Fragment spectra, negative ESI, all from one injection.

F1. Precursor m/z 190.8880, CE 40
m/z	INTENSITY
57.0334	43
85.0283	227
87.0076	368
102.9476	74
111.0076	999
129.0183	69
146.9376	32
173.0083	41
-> No confident match or formula. The spectrum may be mixed. Observed at 2.4 min.

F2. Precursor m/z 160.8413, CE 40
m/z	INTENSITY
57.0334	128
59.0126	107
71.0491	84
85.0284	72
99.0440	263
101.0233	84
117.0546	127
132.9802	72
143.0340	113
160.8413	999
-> Unknown. The spectrum may be mixed. Observed at 2.4 min.

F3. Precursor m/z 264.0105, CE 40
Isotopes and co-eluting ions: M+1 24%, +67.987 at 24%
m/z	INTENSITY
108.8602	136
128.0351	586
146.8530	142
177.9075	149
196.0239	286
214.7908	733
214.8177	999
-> Reads as inorganic or metal-containing ion. Confidence 0.65. Observed at 2.4 min.

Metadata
Organism or sample type: Triticum aestivum
Mass spectrometer: Thermo Q Exactive HF-X Orbitrap
Material: grain
Method: negative polarity, C18
Strain: Zhengmai 7698
Extract: 80% methanol
Sample: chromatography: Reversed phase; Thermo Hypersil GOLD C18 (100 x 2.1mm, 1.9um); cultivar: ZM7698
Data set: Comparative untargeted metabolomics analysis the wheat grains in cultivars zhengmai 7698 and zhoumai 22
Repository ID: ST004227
